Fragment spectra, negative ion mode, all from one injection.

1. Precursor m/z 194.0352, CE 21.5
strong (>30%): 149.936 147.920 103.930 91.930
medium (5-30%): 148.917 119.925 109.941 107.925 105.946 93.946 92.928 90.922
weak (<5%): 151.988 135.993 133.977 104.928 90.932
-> Likely inorganic or metal-containing ion. The spectrum may be mixed. RT = 40.2 min

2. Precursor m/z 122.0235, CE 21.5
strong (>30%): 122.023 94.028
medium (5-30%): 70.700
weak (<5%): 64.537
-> Likely inorganic or metal-containing ion. A better scan would help confirm this. RT = 40.3 min

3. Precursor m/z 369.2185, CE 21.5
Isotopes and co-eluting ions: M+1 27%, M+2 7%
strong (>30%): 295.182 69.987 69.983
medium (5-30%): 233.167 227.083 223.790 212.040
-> Tentative composition C22H29N2O3-. A better scan would help confirm this. Much of the strong signal is not assigned to this ion. RT = 40.2 min

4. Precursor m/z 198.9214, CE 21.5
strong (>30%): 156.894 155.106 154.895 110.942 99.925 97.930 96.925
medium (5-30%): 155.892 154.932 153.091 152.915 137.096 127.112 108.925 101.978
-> Likely inorganic or metal-containing ion. The spectrum may be mixed. RT = 40.2 min

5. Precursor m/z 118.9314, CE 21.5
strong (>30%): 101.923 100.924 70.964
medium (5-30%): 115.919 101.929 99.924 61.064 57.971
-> Likely inorganic or metal-containing ion. The spectrum may be mixed. RT = 40.2 min

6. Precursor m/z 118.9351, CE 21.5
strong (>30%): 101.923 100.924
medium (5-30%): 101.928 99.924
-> Likely inorganic or metal-containing ion. A better scan would help confirm this. The spectrum may be mixed. RT = 40.3 min

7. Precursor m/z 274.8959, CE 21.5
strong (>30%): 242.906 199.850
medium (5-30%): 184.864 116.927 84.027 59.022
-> Likely inorganic or metal-containing ion. RT = 40.2 min

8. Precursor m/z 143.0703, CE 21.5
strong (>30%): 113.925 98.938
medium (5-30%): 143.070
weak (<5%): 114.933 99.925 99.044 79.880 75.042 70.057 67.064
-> Likely inorganic or metal-containing ion. The spectrum may be mixed. RT = 40.2 min

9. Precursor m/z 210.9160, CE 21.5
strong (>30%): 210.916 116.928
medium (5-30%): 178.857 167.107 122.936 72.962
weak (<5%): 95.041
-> Likely inorganic or metal-containing ion. RT = 40.2 min

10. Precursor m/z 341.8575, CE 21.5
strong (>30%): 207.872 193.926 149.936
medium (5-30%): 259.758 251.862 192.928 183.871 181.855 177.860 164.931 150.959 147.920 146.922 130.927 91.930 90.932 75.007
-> Likely inorganic or metal-containing ion. RT = 40.2 min

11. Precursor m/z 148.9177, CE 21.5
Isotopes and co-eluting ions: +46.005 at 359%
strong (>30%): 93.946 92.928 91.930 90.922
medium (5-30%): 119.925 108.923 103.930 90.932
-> Likely inorganic or metal-containing ion. RT = 40.2 min

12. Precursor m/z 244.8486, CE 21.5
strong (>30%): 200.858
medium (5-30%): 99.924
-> Likely inorganic or metal-containing ion. A better scan would help confirm this. RT = 40.2 min

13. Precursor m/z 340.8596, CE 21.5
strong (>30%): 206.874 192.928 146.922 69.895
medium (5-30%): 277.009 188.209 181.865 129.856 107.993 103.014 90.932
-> Likely inorganic or metal-containing ion. RT = 40.2 min

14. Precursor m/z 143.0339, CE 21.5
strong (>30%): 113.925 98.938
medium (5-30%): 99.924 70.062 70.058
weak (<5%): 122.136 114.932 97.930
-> Likely inorganic or metal-containing ion. The spectrum may be mixed. RT = 40.3 min

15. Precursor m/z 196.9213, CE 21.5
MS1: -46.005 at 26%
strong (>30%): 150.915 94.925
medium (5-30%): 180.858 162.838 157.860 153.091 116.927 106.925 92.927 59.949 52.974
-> Likely inorganic or metal-containing ion. RT = 40.2 min

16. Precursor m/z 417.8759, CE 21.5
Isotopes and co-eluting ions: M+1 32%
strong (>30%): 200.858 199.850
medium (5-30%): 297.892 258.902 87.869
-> Likely inorganic or metal-containing ion. RT = 40.2 min

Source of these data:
Organism or sample type: Solanum lycopersicum
Mass spectrometer: Thermo Q Exactive Plus Orbitrap
Sample: material: roots; strain: Moneymaker; method: C30 reversed phase, negative mode; extract: isopropanol/chloroform/methanol lipid extraction; treatment: control (no waterlogging); chromatography: Reversed phase; Thermo Accucore C30 (150 x 2.1mm,2.6um)
Study: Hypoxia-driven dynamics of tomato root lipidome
